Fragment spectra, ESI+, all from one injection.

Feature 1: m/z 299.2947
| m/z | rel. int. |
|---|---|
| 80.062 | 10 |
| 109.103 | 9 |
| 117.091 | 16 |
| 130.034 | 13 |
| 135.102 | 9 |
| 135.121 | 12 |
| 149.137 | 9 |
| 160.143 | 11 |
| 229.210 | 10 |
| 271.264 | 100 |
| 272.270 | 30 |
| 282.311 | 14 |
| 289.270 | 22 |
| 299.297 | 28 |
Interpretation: Likely formula C19H38O2 ([M+H]+, ion C19H39O2+). RT = 535 s.
Fragment ions: 299.297 C19H39O2+ (precursor); 271.264 C17H35O2+ (C2H4 lost); 117.091 C6H13O2+
Candidates for C19H38O2 [M+H]+, with the chance of each: Ethyl heptadecanoate, CCCCCCCCCCCCCCCCC(=O)OCC 0.38; Methyl stearate, CCCCCCCCCCCCCCCCCC(=O)OC 0.11; other 0.51

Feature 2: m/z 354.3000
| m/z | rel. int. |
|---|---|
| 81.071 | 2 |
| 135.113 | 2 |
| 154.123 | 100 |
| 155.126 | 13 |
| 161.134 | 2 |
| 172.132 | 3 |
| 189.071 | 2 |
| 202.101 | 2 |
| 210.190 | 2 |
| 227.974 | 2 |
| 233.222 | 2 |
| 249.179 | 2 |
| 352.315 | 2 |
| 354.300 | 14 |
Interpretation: Low-mass fragments fit 154.123 C9H16NO+. Ranked ion formulas (unconfirmed): C21H40NO3+ (score 0.24, explains 30%). RT = 400 s

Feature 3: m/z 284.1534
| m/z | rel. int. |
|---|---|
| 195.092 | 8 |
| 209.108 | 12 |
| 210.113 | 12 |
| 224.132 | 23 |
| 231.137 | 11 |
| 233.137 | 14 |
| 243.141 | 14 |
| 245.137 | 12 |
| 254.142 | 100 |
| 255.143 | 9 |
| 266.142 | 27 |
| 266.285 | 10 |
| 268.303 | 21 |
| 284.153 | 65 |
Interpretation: Mass differences fit C2H4O2 to 224.132. Ranked ion formulas (unconfirmed): C14H23ClN3O+ (score 0.09, explains 35%). RT = 402 s

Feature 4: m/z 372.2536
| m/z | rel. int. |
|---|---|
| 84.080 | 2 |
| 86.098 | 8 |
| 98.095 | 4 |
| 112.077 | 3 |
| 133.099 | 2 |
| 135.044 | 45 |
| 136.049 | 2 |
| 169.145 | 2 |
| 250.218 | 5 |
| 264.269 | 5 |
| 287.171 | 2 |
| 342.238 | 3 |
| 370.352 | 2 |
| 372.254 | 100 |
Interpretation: Ranked ion formulas (unconfirmed): C23H34NO3+ (score 0.17, explains 28%). RT = 407 s

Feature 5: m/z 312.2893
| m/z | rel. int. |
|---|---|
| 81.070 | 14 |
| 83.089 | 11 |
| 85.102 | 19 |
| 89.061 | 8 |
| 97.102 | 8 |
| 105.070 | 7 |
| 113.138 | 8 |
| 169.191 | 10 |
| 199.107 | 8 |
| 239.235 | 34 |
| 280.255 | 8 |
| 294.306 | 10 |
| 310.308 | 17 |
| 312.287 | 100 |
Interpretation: Low-mass fragments fit 105.070 C8H9+, 85.102 C6H13+, 81.070 C6H9+. RT = 431 s

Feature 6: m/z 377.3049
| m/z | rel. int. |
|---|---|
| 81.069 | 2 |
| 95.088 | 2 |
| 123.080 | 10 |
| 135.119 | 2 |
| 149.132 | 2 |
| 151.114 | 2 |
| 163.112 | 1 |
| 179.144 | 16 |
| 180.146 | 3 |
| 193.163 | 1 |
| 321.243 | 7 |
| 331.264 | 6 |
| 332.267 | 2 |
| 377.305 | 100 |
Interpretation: Mass differences fit C2H6O to 331.264, C4H8 to 321.243. Ranked ion formulas (unconfirmed): C24H41O3+ (score 0.94, explains 56%). If C24H41O3+: main product ions: 331.264 C22H35O2+, 321.243 C20H33O3+, 179.144 C12H19O+, 163.112 C11H15O+, 149.132 C11H17+, 123.080 C8H11O+. RT = 457 s

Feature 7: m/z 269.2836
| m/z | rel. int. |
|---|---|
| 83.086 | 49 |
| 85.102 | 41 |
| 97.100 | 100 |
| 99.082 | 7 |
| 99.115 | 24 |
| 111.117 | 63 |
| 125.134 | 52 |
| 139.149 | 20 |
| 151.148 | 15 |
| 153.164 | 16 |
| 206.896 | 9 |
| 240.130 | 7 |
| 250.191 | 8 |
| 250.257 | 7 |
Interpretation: Low-mass fragments fit 153.164 C11H21+, 111.117 C8H15+, 85.102 C6H13+, 83.086 C6H11+. RT = 401 s

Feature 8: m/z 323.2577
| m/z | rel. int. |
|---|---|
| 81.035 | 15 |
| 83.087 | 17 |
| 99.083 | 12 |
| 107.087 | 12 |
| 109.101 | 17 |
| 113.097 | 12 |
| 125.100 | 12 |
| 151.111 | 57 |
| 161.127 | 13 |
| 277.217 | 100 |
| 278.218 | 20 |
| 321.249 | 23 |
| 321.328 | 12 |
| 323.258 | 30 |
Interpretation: Likely formula C20H34O3 ([M+H]+, ion C20H35O3+). RT = 433 s.
Fragment ions: 323.258 C20H35O3+ (precursor); 277.217 C18H29O2+ (C2H6O lost); 151.111 C10H15O+; 109.101 C8H13+; 107.087 C8H11+
Candidates for C20H34O3 [M+H]+, with the chance of each: CCCc1oc(CCCCCCCCCCC(=O)O)c(C)c1C 0.07; ethyl 9-(5-butyl-3-methylfuran-2-yl)nonanoate, CCCCc1cc(C)c(CCCCCCCCC(=O)OCC)o1 0.03; other 0.90

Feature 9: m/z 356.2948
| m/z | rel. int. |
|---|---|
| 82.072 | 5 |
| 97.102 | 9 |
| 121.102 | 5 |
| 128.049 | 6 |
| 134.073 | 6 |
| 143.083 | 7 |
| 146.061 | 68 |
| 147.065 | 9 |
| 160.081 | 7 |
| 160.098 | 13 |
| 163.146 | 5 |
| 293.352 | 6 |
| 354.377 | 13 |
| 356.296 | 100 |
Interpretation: Ion formula probably C24H38NO+. RT = 517 s.
Fragment ions: 356.296 C24H38NO+ (precursor); 146.061 C9H8NO+; 128.049 C9H6N+; 121.102 C9H13+; 97.102 C7H13+
Candidates for C24H37NO [M+H]+, with the chance of each: 2-cyclobutyl-1-dodecylindol-4-ol, CCCCCCCCCCCCn1c(C2CCC2)cc2c(O)cccc21 0.10; other 0.90

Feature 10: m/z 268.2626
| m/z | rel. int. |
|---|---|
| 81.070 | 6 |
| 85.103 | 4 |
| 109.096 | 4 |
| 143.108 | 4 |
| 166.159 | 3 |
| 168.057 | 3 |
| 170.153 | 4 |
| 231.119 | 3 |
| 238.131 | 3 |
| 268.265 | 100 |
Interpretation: Ion formula probably C17H34NO+. Possibly formed in the source. RT = 426 s

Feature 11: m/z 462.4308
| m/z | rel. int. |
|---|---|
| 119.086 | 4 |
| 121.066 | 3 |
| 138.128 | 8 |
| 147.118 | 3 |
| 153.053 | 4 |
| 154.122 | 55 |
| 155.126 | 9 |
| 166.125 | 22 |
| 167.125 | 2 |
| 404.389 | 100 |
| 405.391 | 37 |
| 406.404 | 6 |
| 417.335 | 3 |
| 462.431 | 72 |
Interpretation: Ion formula probably C30H56NO2+. RT = 552 s.
Fragment ions: 462.431 C30H56NO2+ (precursor); 406.404 C27H52NO+ (C3H4O lost); 404.389 C27H50NO+ (C3H6O lost); 154.122 C9H16NO+; 138.128 C9H16N+; 119.086 C9H11+

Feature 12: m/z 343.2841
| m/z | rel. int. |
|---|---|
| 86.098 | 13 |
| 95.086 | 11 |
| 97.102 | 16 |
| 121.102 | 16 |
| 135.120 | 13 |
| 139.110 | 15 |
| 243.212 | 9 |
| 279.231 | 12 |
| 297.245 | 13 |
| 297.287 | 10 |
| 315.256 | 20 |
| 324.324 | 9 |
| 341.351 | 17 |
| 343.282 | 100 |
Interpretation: Low-mass fragments fit 121.102 C9H13+, 97.102 C7H13+. RT = 435 s

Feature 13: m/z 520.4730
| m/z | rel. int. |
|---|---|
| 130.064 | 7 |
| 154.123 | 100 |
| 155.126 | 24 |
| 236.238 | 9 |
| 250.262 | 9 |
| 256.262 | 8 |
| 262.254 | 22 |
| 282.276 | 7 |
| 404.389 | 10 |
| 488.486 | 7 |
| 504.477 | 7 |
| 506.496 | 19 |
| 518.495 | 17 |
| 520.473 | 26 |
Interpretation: Probably Cer 33:3;O2, C33H61NO3, as [M+H]+. RT = 563 s.
Fragment ions: 520.473 C33H62NO3+ (precursor); 404.389 C27H50NO+; 262.254 C18H32N+; 236.238 C16H30N+; 154.123 C9H16NO+; 130.064 C9H8N+

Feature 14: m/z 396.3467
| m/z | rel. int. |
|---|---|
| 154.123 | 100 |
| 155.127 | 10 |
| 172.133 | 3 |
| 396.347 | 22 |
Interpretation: Ion formula probably C24H46NO3+. RT = 447 s.
Fragment ions: 396.347 C24H46NO3+ (precursor); 154.123 C9H16NO+

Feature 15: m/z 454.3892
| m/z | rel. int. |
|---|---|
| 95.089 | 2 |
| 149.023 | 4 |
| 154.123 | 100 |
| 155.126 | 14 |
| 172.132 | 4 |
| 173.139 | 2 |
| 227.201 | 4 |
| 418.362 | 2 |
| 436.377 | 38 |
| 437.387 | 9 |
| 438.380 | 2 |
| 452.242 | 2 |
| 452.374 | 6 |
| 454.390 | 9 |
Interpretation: Ion formula probably C27H52NO4+. RT = 410 s.
Fragment ions: 454.390 C27H52NO4+ (precursor); 227.201 C14H27O2+; 154.123 C9H16NO+

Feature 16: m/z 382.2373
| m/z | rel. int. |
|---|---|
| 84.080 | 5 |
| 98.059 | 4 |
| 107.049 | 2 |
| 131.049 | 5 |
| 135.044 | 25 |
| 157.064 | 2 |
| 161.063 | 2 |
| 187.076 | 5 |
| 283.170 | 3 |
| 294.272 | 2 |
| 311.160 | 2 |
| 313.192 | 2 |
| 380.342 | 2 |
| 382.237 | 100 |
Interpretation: Likely formula C24H31NO3 ([M+H]+, ion C24H32NO3+). Class: Benzodioxoles. RT = 400 s.
Fragment ions: 382.237 C24H32NO3+ (precursor); 283.170 C19H23O2+ (C5H9NO lost); 187.076 C12H11O2+; 135.044 C8H7O2+; 131.049 C9H7O+; 107.049 C7H7O+; 84.080 C5H10N+

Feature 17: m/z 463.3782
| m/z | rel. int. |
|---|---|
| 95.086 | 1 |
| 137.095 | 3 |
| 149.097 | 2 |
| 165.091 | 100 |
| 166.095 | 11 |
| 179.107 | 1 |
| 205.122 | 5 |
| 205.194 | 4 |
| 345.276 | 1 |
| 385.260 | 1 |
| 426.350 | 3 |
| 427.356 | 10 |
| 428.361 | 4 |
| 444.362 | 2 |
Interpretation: Likely formula C29H50O4 ([M+H]+, ion C29H51O4+). Class: Prenol lipids. RT = 395 s.
Fragment ions: 205.122 C13H17O2+; 165.091 C10H13O2+
Candidates for C29H50O4 [M+H]+, with the chance of each: Cc1c(C)c2c(c(C)c1O)CCC(C)(CCCC(C)CCCC(C)(O)CCCC(C)(C)O)O2 0.48; Cc1c(C)c2c(c(C)c1O)CCC(C)(CCCC(C)CC(O)CC(C)CCCC(C)(C)O)O2 0.04; other 0.48

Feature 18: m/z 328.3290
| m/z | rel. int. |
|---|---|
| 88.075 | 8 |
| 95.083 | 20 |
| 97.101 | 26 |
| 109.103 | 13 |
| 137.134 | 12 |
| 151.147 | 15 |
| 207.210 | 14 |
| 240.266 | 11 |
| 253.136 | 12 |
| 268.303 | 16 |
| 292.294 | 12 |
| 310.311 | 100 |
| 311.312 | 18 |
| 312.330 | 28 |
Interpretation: Low-mass fragments fit 97.101 C7H13+. RT = 422 s

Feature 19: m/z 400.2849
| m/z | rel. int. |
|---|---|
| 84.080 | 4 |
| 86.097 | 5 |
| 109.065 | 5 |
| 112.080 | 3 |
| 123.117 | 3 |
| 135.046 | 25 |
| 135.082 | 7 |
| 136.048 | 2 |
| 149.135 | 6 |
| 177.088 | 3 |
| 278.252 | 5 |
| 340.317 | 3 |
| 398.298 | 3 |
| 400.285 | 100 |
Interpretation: Composition C25H38NO3+; not identified further. RT = 441 s

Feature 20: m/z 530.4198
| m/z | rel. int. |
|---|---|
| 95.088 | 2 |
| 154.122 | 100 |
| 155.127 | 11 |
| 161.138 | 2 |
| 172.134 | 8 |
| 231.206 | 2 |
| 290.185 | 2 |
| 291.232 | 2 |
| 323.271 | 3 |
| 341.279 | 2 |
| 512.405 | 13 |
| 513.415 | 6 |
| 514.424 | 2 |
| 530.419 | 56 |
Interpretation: Ion formula probably C33H56NO4+. A better scan would help confirm this. RT = 400 s.
Fragment ions: 530.419 C33H56NO4+ (precursor); 172.134 C9H18NO2+; 154.122 C9H16NO+

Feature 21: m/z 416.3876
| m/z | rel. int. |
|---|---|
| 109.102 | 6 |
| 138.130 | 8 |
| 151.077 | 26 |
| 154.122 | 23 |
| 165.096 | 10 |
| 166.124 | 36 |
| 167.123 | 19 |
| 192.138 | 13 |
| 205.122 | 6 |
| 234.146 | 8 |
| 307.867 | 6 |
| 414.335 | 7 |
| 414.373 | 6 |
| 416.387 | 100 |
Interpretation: No confident match or formula. RT = 529 s

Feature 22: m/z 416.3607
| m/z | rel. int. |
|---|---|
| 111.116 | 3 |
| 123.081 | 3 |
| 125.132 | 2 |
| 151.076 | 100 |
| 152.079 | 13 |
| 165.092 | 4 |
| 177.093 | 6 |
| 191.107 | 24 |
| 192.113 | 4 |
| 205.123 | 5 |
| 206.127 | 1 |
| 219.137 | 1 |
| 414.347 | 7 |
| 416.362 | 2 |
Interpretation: Ion formula probably C28H47O2+. The selected precursor is its M+1 isotope peak. RT = 467 s

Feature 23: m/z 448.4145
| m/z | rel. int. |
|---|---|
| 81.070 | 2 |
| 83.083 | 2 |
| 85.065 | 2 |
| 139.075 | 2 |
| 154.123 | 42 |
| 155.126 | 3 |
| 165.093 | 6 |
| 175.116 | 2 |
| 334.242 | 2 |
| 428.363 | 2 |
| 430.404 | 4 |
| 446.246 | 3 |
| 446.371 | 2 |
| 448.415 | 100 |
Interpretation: Ion formula probably C29H54NO2+. RT = 558 s.
Fragment ions: 448.415 C29H54NO2+ (precursor); 430.404 C29H52NO+ (H2O lost); 154.123 C9H16NO+; 85.065 C5H9O+; 81.070 C6H9+
Candidates for C29H50O2 [M+NH4]+, with the chance of each: alpha-Tocopherol, Cc1c(C)c2c(c(C)c1O)CCC(C)(CCCC(C)CCCC(C)CCCC(C)C)O2 0.30; other 0.70

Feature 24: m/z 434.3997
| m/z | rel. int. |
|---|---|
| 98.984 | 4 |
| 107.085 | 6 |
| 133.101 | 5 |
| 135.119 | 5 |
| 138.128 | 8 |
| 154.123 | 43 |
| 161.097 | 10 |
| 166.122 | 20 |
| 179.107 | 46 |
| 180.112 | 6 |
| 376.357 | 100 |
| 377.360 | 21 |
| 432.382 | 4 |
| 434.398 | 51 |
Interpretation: Ion formula probably C28H52NO2+. RT = 519 s

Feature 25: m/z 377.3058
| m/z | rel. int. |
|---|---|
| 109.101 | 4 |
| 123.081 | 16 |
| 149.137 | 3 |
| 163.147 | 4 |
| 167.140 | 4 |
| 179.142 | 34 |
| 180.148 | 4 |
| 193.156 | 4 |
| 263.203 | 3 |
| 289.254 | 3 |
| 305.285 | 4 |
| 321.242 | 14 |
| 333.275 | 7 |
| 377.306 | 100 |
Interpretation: Ion formula probably C24H41O3+. RT = 532 s.
Fragment ions: 377.306 C24H41O3+ (precursor); 321.242 C20H33O3+ (C4H8 lost); 305.285 C21H37O+ (C3H4O2 lost); 289.254 C20H33O+ (C4H8O2 lost); 179.142 C12H19O+; 123.081 C8H11O+; 109.101 C8H13+

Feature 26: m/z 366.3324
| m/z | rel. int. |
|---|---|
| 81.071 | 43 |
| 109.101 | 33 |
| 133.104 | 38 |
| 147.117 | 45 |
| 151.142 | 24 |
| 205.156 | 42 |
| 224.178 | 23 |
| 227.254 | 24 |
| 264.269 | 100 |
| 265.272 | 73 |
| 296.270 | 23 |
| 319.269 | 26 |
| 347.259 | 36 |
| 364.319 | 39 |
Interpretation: Low-mass fragments fit 147.117 C11H15+, 109.101 C8H13+. RT = 422 s

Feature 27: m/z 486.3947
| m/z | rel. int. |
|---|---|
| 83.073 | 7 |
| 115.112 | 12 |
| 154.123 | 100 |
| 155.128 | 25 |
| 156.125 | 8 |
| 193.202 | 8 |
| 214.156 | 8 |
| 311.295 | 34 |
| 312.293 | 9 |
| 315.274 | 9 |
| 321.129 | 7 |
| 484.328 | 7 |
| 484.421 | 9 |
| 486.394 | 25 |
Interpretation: Ion formula probably C31H52NO3+. RT = 472 s.
Fragment ions: 486.394 C31H52NO3+ (precursor); 311.295 C20H39O2+; 154.123 C9H16NO+; 115.112 C7H15O+

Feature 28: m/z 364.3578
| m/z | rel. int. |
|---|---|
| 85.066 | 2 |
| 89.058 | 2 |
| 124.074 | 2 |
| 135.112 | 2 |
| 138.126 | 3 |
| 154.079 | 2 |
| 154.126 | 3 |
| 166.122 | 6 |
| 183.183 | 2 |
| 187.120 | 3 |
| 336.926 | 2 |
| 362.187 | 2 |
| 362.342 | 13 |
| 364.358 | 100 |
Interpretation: Ion formula probably C24H46NO+. RT = 544 s

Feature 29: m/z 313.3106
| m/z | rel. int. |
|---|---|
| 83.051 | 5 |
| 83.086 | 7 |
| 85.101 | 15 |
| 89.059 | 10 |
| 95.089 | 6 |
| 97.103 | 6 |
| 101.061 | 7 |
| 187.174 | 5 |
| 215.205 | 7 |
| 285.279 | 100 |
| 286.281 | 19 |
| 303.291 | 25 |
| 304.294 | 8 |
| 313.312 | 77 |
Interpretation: Mass differences fit C2H4 to 285.279. Low-mass fragments fit 85.101 C6H13+, 83.086 C6H11+. Ranked ion formulas (unconfirmed): C20H41O2+ (score 0.20, explains 27%). RT = 555 s

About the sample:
Species: Homo sapiens
Acquired on: maXis impact HD
Preparation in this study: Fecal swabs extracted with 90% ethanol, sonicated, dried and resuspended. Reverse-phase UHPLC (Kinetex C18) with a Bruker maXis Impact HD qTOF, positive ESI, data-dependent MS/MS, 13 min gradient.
Material: stool (fecal swab)
Method: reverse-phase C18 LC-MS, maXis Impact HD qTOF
Extract: 90% ethanol-water
Study: American Gut Phase 1 - Metabolomics
MassIVE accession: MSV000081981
